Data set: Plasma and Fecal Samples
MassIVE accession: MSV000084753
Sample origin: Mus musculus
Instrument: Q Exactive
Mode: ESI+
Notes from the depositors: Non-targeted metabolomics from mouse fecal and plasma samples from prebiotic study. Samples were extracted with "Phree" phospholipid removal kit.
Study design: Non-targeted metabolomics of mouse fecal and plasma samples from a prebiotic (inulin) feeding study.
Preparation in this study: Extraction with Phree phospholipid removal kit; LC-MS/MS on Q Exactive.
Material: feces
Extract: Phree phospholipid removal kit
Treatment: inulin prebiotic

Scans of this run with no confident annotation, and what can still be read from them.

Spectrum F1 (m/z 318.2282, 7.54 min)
81.071 / 506 "C6H9+", 83.086 / 603 "C6H11+", 93.071 / 344 "C7H9+", 95.086 / 904 "C7H11+", 107.086 / 435 "C8H11+", 109.102 / 466 "C8H13+", 162.092 / 408 "C10H12NO+", 216.129 / 573, 225.133 / 999, 232.206 / 819, 237.186 / 373 "C15H25O2+ (CH7NO3 lost)", 254.200 / 476, 272.209 / 502, 277.179 / 349
What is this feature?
Ion formula probably C16H32NO5+. The call may need more than this one scan.

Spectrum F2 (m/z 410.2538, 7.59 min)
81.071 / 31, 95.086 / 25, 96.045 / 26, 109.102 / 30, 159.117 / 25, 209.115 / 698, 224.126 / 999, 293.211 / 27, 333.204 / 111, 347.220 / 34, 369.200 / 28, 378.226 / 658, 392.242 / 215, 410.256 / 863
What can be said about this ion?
Ion formula probably C22H36NO6+. The call may need more than this one scan.

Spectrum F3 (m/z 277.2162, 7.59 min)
79.055 / 218 "C6H7+", 81.071 / 261 "C6H9+", 93.071 / 379 "C7H9+", 95.086 / 216 "C7H11+", 107.086 / 284 "C8H11+", 121.102 / 287 "C9H13+", 133.101 / 130 "C10H13+", 135.117 / 264 "C10H15+", 147.117 / 152 "C11H15+", 149.133 / 159 "C11H17+", 161.133 / 148 "C12H17+", 245.157 / 524, 259.206 / 154 "C18H27O+ (H2O lost)", 277.217 / 999 "C18H29O2+ (precursor)"
Which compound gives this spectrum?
The ion is C18H29O2+.

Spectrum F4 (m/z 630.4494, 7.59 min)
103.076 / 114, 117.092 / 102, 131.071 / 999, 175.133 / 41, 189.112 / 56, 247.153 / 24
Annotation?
By mass alone: 131.071 C6H11O3+, 117.092 C6H13O2+, 103.076 C5H11O2+. Candidate ion formulas, none certain: C36H60N3O6+, score 0.18.

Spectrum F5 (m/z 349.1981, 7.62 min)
81.071 / 103 "C6H9+", 85.102 / 51 "C6H13+", 93.071 / 45 "C7H9+", 95.086 / 107 "C7H11+", 96.090 / 43, 109.102 / 54 "C8H13+", 113.096 / 60 "C7H13O+", 133.102 / 41 "C10H13+", 135.117 / 43 "C10H15+", 281.238 / 140, 295.255 / 48, 303.196 / 45, 331.190 / 87 "C18H28NaO4+ (H2O lost)", 349.199 / 999 "C18H30NaO5+ (precursor)"
Annotation?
Ion formula probably C18H30NaO5+. A better scan would help confirm this.

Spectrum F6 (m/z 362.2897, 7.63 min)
81.071 / 138 "C6H9+", 93.071 / 103 "C7H9+", 95.086 / 99 "C7H11+", 97.102 / 175 "C7H13+", 99.081 / 98 "C6H11O+", 107.086 / 135 "C8H11+", 109.102 / 507 "C8H13+", 125.097 / 297 "C8H13O+", 155.107 / 490 "C9H15O2+", 173.118 / 999 "C9H17O3+", 187.133 / 668 "C10H19O3+", 203.128 / 300 "C10H19O4+", 277.217 / 410 "C18H29O2+ (CH11NO3 lost)", 309.243 / 122 "C19H33O3+ (2 H2O + NH3 lost)"
Which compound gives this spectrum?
C19H40NO5+; most likely C19H36O5 as [M+NH4]+. No structure assigned.

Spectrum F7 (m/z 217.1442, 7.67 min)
79.055 / 67 "C6H7+", 81.071 / 55 "C6H9+", 83.086 / 175 "C6H11+", 93.071 / 69 "C7H9+", 97.102 / 676 "C7H13+", 107.086 / 266 "C8H11+", 125.097 / 999 "C8H13O+ (C3H8O3 lost)", 135.081 / 228 "C9H11O+ (C2H10O3 lost)", 139.112 / 37, 153.091 / 208 "C9H13O2+ (C2H8O2 lost)", 157.123 / 89 "C9H17O2+ (*CCCCCCCC(=O)OC)", 171.102 / 34, 185.117 / 34, 203.128 / 595 "C10H19O4+ (CH2 lost)"
What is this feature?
Likely Dimethyl azelate, COC(=O)CCCCCCCC(=O)OC (C11H20O4, [M+H]+). Likely class: Fatty Acyls.
Structure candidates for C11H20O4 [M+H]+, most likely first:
Dimethyl azelate, COC(=O)CCCCCCCC(=O)OC, p=0.71
10-Methoxy-10-oxodecanoic acid, COC(=O)CCCCCCCCC(=O)O, p=0.04
other, p=0.25

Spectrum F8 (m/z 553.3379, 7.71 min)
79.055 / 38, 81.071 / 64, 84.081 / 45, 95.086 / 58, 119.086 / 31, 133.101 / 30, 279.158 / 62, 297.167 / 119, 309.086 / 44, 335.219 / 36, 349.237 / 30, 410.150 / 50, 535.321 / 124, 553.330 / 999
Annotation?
By mass alone: 133.101 C10H13+, 119.086 C9H11+, 95.086 C7H11+, 84.081 C5H10N+, 81.071 C6H9+, 79.055 C6H7+.

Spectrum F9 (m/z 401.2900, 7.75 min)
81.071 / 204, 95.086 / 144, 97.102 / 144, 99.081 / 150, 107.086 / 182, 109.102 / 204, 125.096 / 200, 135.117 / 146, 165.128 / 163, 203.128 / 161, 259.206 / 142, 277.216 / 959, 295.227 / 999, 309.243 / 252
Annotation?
Candidate ion formulas, none certain: C22H41O6+, score 0.61. Top candidate: [M+H]+ of C22H40O6. Under C22H41O6+: assigned ions: 309.243 C19H33O3+, 295.227 C18H31O3+, 203.128 C10H19O4+, 165.128 C11H17O+, 135.117 C10H15+, 125.096 C8H13O+, 109.102 C8H13+, 107.086 C8H11+, 99.081 C6H11O+, 97.102 C7H13+, 95.086 C7H11+, 81.071 C6H9+. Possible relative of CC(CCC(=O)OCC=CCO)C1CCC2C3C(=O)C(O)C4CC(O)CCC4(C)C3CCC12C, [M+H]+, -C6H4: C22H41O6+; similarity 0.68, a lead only.

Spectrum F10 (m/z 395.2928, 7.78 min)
81.071 / 289 "C6H9+", 95.086 / 89 "C7H11+", 131.086 / 60 "C10H11+", 145.101 / 115 "C11H13+", 157.101 / 419 "C12H13+", 159.117 / 80 "C12H15+", 171.117 / 64 "C13H15+", 183.117 / 61 "C14H15+", 197.133 / 100 "C15H17+", 211.148 / 97 "C16H19+", 225.164 / 69 "C17H21+", 252.188 / 78 "C19H24+•", 253.195 / 65 "C19H25+", 395.294 / 999 "C27H39O2+ (precursor)"
Annotation?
Ion formula probably C27H39O2+. A better scan would help confirm this.

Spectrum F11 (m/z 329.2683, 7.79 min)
81.071 / 909 "C6H9+", 85.102 / 556 "C6H13+", 95.086 / 968 "C7H11+", 109.102 / 462 "C8H13+", 113.096 / 689 "C7H13O+", 123.117 / 280 "C9H15+", 133.101 / 495 "C10H13+", 149.133 / 474 "C11H17+", 159.117 / 285 "C12H15+", 243.211 / 321 "C18H27+ (CH10O4 lost)", 261.221 / 369 "C18H29O+ (CH8O3 lost)", 279.232 / 999 "C18H31O2+ (CH6O2 lost)", 293.211 / 280, 293.247 / 380 "C19H33O2+ (2 H2O lost)"
What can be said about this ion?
A weak lead: FA 18:1;O2 methyl ester, C19H36O4, [M+H]+.

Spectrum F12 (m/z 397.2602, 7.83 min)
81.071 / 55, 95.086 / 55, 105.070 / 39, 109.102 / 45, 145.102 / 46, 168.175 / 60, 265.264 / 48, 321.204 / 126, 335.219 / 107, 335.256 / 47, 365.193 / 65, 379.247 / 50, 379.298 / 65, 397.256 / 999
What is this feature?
By mass alone: 168.175 C11H22N+, 145.102 C11H13+, 109.102 C8H13+, 105.070 C8H9+, 95.086 C7H11+, 81.071 C6H9+.

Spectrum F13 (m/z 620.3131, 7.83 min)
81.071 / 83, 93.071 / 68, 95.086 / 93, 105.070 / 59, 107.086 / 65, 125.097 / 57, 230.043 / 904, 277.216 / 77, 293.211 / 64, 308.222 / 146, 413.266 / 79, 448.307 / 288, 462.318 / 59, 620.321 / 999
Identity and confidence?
By mass alone: 125.097 C8H13O+, 107.086 C8H11+, 105.070 C8H9+, 95.086 C7H11+, 93.071 C7H9+, 81.071 C6H9+.

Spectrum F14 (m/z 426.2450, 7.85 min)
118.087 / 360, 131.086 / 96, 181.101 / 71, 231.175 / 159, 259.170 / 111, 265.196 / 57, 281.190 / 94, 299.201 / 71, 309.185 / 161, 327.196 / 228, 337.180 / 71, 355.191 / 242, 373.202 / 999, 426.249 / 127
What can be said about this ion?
By mass alone: 131.086 C10H11+, 118.087 C5H12NO2+.

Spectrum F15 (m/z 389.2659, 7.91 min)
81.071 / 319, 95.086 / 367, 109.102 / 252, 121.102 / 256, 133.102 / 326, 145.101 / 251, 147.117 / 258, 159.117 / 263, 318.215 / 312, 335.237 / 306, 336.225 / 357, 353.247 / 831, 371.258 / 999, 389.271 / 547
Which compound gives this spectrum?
By mass alone: 159.117 C12H15+, 147.117 C11H15+, 145.101 C11H13+, 133.102 C10H13+, 121.102 C9H13+, 109.102 C8H13+, 95.086 C7H11+, 81.071 C6H9+. Candidate ion formulas, none certain: C22H38NaO4+, score 0.16.
